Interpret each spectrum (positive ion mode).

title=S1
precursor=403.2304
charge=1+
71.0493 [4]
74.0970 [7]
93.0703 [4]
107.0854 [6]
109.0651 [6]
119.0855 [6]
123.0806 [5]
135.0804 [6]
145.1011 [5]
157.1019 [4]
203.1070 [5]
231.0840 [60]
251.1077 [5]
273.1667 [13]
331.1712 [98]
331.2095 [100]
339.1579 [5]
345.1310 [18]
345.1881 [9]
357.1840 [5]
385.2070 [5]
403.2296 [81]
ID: Best ion formula, uncertain: C18H36NaO8+. Estimated probability 0.62. Elutes at 329 s.
Fragment ions: 71.0493 = C4H7O+ | 93.0703 = C7H9+ | 107.0854 = C8H11+ | 109.0651 = C7H9O+ | 119.0855 = C9H11+ | 123.0806 = C8H11O+ | 135.0804 = C9H11O+ | 145.1011 = C11H13+ | 157.1019 = C12H13+ | 203.1070 = C13H15O2+ | 231.0840 = C8H16NaO6+ | 273.1667 = C12H26NaO5+ | 331.2095 = C15H32NaO6+ loss of C3H4O2 | 345.1881 = C15H30NaO7+ loss of C3H6O | 403.2296 = C18H36NaO8+ (precursor)

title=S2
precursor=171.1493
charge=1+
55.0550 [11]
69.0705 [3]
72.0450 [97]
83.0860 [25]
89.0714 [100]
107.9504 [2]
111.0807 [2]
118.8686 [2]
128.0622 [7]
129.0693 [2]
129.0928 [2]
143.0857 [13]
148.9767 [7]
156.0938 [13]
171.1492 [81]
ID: Tentatively 3-Cyclohexyl-1,1-dimethylurea, CN(C)C(=O)NC1CCCCC1 (C9H18N2O, [M+H]+). Estimated probability 0.54. Elutes at 332 s.
Structure candidates for C9H18N2O [M+H]+, most likely first: 3-Cyclohexyl-1,1-dimethylurea, CN(C)C(=O)NC1CCCCC1: 54% | not listed: 46%
Fragment ions: 55.0550 = C4H7+ | 72.0450 = C3H6NO+ loss of C6H13N | 83.0860 = C6H11+ loss of C3H8N2O | 89.0714 = C3H9N2O+ loss of C6H10 | 171.1492 = C9H19N2O+ (precursor)

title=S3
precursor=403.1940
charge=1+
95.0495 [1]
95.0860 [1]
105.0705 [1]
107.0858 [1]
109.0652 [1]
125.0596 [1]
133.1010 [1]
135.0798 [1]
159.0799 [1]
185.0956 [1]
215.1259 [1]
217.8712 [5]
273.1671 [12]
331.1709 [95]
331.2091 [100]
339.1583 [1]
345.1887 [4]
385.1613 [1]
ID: C17H32NaO9+; most likely C17H32O9 as [M+Na]+. No structure assigned. Likely class: Carboxylic acids and derivatives. Estimated probability 0.84. Elutes at 336 s.
Structure candidates for C17H32O9 [M+Na]+, most likely first: C=COCCOCCOCCOCCOCCOCCOCCC(=O)O: 43% | C=CCOCCOCCOCCOCCOCCOCCOCC(=O)O: 20% | not listed: 37%
Fragment ions: 273.1671 = C12H26NaO5+ | 331.2091 = C15H32NaO6+ loss of C2O3 | 345.1887 = C15H30NaO7+ loss of C2H2O2

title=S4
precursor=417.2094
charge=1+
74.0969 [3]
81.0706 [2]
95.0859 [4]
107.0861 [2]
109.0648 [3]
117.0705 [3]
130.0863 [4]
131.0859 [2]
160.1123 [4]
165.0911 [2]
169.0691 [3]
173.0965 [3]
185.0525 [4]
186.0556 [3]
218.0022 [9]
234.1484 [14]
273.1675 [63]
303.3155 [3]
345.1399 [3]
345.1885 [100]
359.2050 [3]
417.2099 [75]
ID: C18H34NaO9+; most likely C18H34O9 as [M+Na]+. No structure assigned. Estimated probability 0.75. Elutes at 337 s.
Structure candidates for C18H34O9 [M+Na]+, most likely first: C=CCOCCOCCOCCOCCOCCOCCOCCC(=O)O: 9% | CCCCOCCOCCOCCOCCOCCC(=O)OCCC(=O)O (in silico): 4% | not listed: 87%
Fragment ions: 95.0859 = C7H11+ | 273.1675 = C12H26NaO5+ | 345.1885 = C15H30NaO7+ loss of C3H4O2 | 417.2099 = C18H34NaO9+ (precursor)

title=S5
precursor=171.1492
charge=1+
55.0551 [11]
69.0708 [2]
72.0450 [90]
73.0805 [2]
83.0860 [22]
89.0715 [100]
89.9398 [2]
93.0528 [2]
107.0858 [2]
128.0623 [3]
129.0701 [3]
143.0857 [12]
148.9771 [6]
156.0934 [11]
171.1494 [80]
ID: C9H19N2O+; most likely C9H18N2O as [M+H]+. No structure assigned. Estimated probability 0.89. Elutes at 338 s.
Structure candidates for C9H18N2O [M+H]+, most likely first: 3-Cyclohexyl-1,1-dimethylurea, CN(C)C(=O)NC1CCCCC1: 23% | not listed: 77%
Fragment ions: 55.0551 = C4H7+ | 72.0450 = C3H6NO+ loss of C6H13N | 83.0860 = C6H11+ loss of C3H8N2O | 89.0715 = C3H9N2O+ loss of C6H10 | 171.1494 = C9H19N2O+ (precursor)

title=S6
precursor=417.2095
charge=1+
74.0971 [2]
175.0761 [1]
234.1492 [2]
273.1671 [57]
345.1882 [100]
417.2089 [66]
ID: C18H34NaO9+; most likely C18H34O9 as [M+Na]+. No structure assigned. Estimated probability 0.87. Elutes at 343 s.
Structure candidates for C18H34O9 [M+Na]+, most likely first: C=CCOCCOCCOCCOCCOCCOCCOCCC(=O)O: 18% | not listed: 82%
Fragment ions: 273.1671 = C12H26NaO5+ | 345.1882 = C15H30NaO7+ loss of C3H4O2 | 417.2089 = C18H34NaO9+ (precursor)

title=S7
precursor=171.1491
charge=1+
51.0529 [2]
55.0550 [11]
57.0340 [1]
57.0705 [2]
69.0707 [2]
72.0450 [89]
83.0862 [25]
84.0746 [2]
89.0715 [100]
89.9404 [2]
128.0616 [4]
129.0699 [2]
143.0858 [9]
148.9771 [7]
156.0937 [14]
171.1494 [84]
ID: C9H19N2O+; most likely C9H18N2O as [M+H]+. No structure assigned. Estimated probability 0.89. Elutes at 344 s.
Structure candidates for C9H18N2O [M+H]+, most likely first: 3-Cyclohexyl-1,1-dimethylurea, CN(C)C(=O)NC1CCCCC1: 23% | not listed: 77%
Fragment ions: 55.0550 = C4H7+ | 72.0450 = C3H6NO+ loss of C6H13N | 83.0862 = C6H11+ loss of C3H8N2O | 89.0715 = C3H9N2O+ loss of C6H10 | 171.1494 = C9H19N2O+ (precursor)

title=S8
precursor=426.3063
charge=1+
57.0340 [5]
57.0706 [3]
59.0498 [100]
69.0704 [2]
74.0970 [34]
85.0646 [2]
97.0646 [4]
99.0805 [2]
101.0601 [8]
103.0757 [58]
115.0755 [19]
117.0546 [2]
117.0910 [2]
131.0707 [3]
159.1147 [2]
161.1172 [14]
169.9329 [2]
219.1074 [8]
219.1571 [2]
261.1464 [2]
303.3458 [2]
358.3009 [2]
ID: Best ion formula, uncertain: C20H44NO8+. Estimated probability 0.83. Elutes at 345 s.
Fragment ions: 57.0340 = C3H5O+ | 59.0498 = C3H7O+ | 97.0646 = C6H9O+ | 101.0601 = C5H9O2+ | 103.0757 = C5H11O2+ | 115.0755 = C6H11O2+ | 161.1172 = C8H17O3+

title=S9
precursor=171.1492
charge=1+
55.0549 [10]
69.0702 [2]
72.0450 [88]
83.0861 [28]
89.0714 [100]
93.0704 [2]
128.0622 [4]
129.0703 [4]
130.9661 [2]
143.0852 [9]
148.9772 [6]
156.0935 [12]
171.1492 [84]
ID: C9H19N2O+; most likely C9H18N2O as [M+H]+. No structure assigned. Estimated probability 0.89. Elutes at 349 s.
Structure candidates for C9H18N2O [M+H]+, most likely first: 3-Cyclohexyl-1,1-dimethylurea, CN(C)C(=O)NC1CCCCC1: 24% | not listed: 76%
Fragment ions: 55.0549 = C4H7+ | 72.0450 = C3H6NO+ loss of C6H13N | 83.0861 = C6H11+ loss of C3H8N2O | 89.0714 = C3H9N2O+ loss of C6H10 | 171.1492 = C9H19N2O+ (precursor)

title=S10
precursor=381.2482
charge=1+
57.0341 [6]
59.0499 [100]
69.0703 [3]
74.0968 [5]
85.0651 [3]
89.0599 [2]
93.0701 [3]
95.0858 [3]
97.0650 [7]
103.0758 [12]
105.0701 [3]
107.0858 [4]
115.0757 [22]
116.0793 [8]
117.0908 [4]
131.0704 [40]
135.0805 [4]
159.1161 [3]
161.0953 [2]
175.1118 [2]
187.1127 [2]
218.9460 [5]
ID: C18H37O8+; most likely C18H36O8 as [M+H]+. No structure assigned. Likely class: Organooxygen compounds. Estimated probability 0.71. Elutes at 350 s.
Structure candidates for C18H36O8 [M+H]+, most likely first: CC(O)COC(C)COC(C)COC(C)C(=O)OC(C)COC(C)CO: 14% | CC(O)COC(C)COC(C)COC(C)COC(C)COC(C)C(=O)O (in silico): 5% | not listed: 81%
Fragment ions: 57.0341 = C3H5O+ | 59.0499 = C3H7O+ | 97.0650 = C6H9O+ | 103.0758 = C5H11O2+ | 115.0757 = C6H11O2+ | 131.0704 = C6H11O3+

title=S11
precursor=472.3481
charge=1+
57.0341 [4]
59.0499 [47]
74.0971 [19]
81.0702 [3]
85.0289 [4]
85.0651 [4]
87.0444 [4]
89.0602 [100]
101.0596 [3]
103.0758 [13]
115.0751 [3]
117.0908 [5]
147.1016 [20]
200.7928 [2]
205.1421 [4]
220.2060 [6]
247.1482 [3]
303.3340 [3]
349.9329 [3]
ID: C22H50NO9+; most likely C22H46O9 as [M+NH4]+. No structure assigned. Likely class: Organooxygen compounds. Estimated probability 0.75. Elutes at 351 s.
Fragment ions: 57.0341 = C3H5O+ | 59.0499 = C3H7O+ | 87.0444 = C4H7O2+ | 89.0602 = C4H9O2+ | 103.0758 = C5H11O2+ | 117.0908 = C6H13O2+ | 147.1016 = C7H15O3+ | 220.2060 = C15H26N+

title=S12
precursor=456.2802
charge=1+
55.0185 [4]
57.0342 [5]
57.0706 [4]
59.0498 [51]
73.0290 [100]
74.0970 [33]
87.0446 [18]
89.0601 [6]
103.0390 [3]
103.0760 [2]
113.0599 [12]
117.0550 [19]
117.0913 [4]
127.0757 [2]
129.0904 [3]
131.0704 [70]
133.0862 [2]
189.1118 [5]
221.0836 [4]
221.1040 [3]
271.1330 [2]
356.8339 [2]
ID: Best ion formula, uncertain: C20H42NO10+. Likely class: Carboxylic acids and derivatives. Estimated probability 0.83. Elutes at 352 s.
Fragment ions: 57.0342 = C3H5O+ | 59.0498 = C3H7O+ | 73.0290 = C3H5O2+ | 87.0446 = C4H7O2+ | 89.0601 = C4H9O2+ | 113.0599 = C6H9O2+ | 117.0550 = C5H9O3+ | 117.0913 = C6H13O2+ | 131.0704 = C6H11O3+ | 189.1118 = C9H17O4+

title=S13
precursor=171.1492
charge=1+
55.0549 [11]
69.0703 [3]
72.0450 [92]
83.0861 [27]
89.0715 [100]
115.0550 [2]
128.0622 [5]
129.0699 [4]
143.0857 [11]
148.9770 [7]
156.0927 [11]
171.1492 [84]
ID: C9H19N2O+; most likely C9H18N2O as [M+H]+. No structure assigned. Estimated probability 0.89. Elutes at 356 s.
Structure candidates for C9H18N2O [M+H]+, most likely first: 3-Cyclohexyl-1,1-dimethylurea, CN(C)C(=O)NC1CCCCC1: 24% | not listed: 76%
Fragment ions: 55.0549 = C4H7+ | 72.0450 = C3H6NO+ loss of C6H13N | 83.0861 = C6H11+ loss of C3H8N2O | 89.0715 = C3H9N2O+ loss of C6H10 | 171.1492 = C9H19N2O+ (precursor)

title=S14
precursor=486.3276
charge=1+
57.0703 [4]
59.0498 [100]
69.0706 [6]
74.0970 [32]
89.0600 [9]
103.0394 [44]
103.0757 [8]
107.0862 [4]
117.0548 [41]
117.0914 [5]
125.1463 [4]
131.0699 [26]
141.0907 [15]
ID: Best ion formula, uncertain: C22H48NO10+. Likely class: Carboxylic acids and derivatives. Estimated probability 0.89. Elutes at 356 s.
Fragment ions: 57.0703 = C4H9+ | 59.0498 = C3H7O+ | 69.0706 = C5H9+ | 89.0600 = C4H9O2+ | 103.0394 = C4H7O3+ | 103.0757 = C5H11O2+ | 107.0862 = C8H11+ | 117.0548 = C5H9O3+ | 117.0914 = C6H13O2+ | 131.0699 = C6H11O3+ | 141.0907 = C8H13O2+

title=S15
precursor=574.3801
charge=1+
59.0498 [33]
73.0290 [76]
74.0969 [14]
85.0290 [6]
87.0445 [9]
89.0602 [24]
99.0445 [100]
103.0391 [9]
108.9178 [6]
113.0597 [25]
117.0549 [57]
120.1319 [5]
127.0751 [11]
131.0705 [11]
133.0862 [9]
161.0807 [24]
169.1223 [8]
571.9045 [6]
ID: Best ion formula, uncertain: C26H56NO12+. Estimated probability 0.51. Elutes at 358 s.
Fragment ions: 59.0498 = C3H7O+ | 73.0290 = C3H5O2+ | 85.0290 = C4H5O2+ | 87.0445 = C4H7O2+ | 89.0602 = C4H9O2+ | 99.0445 = C5H7O2+ | 103.0391 = C4H7O3+ | 113.0597 = C6H9O2+ | 117.0549 = C5H9O3+ | 127.0751 = C7H11O2+ | 131.0705 = C6H11O3+ | 133.0862 = C6H13O3+ | 161.0807 = C7H13O4+ | 169.1223 = C10H17O2+

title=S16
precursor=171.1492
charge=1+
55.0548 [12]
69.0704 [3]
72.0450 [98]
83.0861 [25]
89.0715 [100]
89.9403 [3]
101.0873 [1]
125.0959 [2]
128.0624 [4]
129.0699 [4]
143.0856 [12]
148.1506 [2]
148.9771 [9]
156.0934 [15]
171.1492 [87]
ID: Tentatively 3-Cyclohexyl-1,1-dimethylurea, CN(C)C(=O)NC1CCCCC1 (C9H18N2O, [M+H]+). Estimated probability 0.54. Elutes at 362 s.
Structure candidates for C9H18N2O [M+H]+, most likely first: 3-Cyclohexyl-1,1-dimethylurea, CN(C)C(=O)NC1CCCCC1: 54% | not listed: 46%
Fragment ions: 55.0548 = C4H7+ | 72.0450 = C3H6NO+ loss of C6H13N | 83.0861 = C6H11+ loss of C3H8N2O | 89.0715 = C3H9N2O+ loss of C6H10 | 171.1492 = C9H19N2O+ (precursor)

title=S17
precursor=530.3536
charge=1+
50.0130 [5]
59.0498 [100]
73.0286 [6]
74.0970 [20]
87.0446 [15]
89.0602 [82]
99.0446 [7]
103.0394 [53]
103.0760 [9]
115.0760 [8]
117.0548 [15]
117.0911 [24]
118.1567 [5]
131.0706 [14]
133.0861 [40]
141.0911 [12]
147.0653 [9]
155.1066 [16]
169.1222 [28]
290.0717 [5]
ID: Best ion formula, uncertain: C24H52NO11+. Estimated probability 0.51. Elutes at 365 s.
Fragment ions: 59.0498 = C3H7O+ | 73.0286 = C3H5O2+ | 87.0446 = C4H7O2+ | 89.0602 = C4H9O2+ | 99.0446 = C5H7O2+ | 103.0394 = C4H7O3+ | 103.0760 = C5H11O2+ | 115.0760 = C6H11O2+ | 117.0548 = C5H9O3+ | 117.0911 = C6H13O2+ | 131.0706 = C6H11O3+ | 133.0861 = C6H13O3+ | 141.0911 = C8H13O2+ | 147.0653 = C6H11O4+ | 155.1066 = C9H15O2+ | 169.1222 = C10H17O2+ | 290.0717 = C7H16NO11+

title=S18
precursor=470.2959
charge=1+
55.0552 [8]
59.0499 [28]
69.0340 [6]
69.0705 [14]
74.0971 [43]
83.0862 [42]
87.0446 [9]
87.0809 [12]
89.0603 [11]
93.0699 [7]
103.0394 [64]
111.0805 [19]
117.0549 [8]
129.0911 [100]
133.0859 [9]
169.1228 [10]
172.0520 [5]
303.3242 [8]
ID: Fragments with one fitting formula: 169.1228 C10H17O2+, 133.0859 C6H13O3+, 129.0911 C7H13O2+, 117.0549 C5H9O3+, 111.0805 C7H11O+, 103.0394 C4H7O3+, 93.0699 C7H9+, 89.0603 C4H9O2+, 87.0809 C5H11O+, 87.0446 C4H7O2+, 69.0340 C4H5O+. Elutes at 366 s.

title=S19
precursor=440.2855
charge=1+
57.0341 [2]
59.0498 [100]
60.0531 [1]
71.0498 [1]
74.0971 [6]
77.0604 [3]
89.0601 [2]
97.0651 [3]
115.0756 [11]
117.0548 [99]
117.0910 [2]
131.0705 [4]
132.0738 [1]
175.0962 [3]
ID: C20H42NO9+; most likely C20H38O9 as [M+NH4]+. No structure assigned. Estimated probability 0.85. Elutes at 366 s.
Fragment ions: 59.0498 = C3H7O+ | 115.0756 = C6H11O2+ | 117.0548 = C5H9O3+

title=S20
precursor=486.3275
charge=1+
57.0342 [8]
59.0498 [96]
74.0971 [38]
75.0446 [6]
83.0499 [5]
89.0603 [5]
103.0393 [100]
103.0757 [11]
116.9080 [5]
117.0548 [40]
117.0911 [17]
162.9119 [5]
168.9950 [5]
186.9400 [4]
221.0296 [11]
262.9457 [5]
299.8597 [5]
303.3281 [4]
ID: Best ion formula, uncertain: C22H48NO10+. Likely class: Carboxylic acids and derivatives. Estimated probability 0.89. Elutes at 368 s.
Fragment ions: 57.0342 = C3H5O+ | 59.0498 = C3H7O+ | 75.0446 = C3H7O2+ | 83.0499 = C5H7O+ | 89.0603 = C4H9O2+ | 103.0393 = C4H7O3+ | 103.0757 = C5H11O2+ | 117.0548 = C5H9O3+ | 117.0911 = C6H13O2+ | 221.0296 = C7H9O8+

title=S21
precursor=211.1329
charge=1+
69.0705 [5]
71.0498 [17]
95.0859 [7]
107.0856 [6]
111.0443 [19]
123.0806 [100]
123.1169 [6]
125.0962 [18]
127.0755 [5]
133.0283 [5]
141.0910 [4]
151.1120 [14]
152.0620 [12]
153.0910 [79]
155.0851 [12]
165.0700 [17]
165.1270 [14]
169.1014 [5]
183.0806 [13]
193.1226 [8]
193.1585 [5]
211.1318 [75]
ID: C12H19O3+; most likely C12H18O3 as [M+H]+. No structure assigned. Estimated probability 0.74. Elutes at 368 s.
Fragment ions: 69.0705 = C5H9+ | 71.0498 = C4H7O+ | 95.0859 = C7H11+ | 107.0856 = C8H11+ | 111.0443 = C6H7O2+ | 123.0806 = C8H11O+ loss of C4H8O2 | 123.1169 = C9H15+ loss of C3H4O3 | 125.0962 = C8H13O+ loss of C4H6O2 | 127.0755 = C7H11O2+ loss of C5H8O | 141.0910 = C8H13O2+ loss of C4H6O | 151.1120 = C10H15O+ loss of C2H4O2 | 153.0910 = C9H13O2+ loss of C3H6O | 165.1270 = C11H17O+ loss of CH2O2 | 193.1226 = C12H17O2+ loss of H2O | 211.1318 = C12H19O3+ (precursor)

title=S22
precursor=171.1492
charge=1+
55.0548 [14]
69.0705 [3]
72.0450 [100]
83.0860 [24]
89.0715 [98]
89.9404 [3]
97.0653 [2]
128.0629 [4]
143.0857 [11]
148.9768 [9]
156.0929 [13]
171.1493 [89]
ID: C9H19N2O+; most likely C9H18N2O as [M+H]+. No structure assigned. Estimated probability 0.89. Elutes at 369 s.
Structure candidates for C9H18N2O [M+H]+, most likely first: 3-Cyclohexyl-1,1-dimethylurea, CN(C)C(=O)NC1CCCCC1: 23% | not listed: 77%
Fragment ions: 55.0548 = C4H7+ | 72.0450 = C3H6NO+ loss of C6H13N | 83.0860 = C6H11+ loss of C3H8N2O | 89.0715 = C3H9N2O+ loss of C6H10 | 171.1493 = C9H19N2O+ (precursor)

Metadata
Source given for the study: environmental samples
Mass spectrometer: Q Exactive HF
Preparation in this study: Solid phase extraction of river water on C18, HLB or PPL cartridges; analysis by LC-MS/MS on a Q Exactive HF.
Material: river water dissolved organic matter
Extract: PPL solid phase extraction
Title: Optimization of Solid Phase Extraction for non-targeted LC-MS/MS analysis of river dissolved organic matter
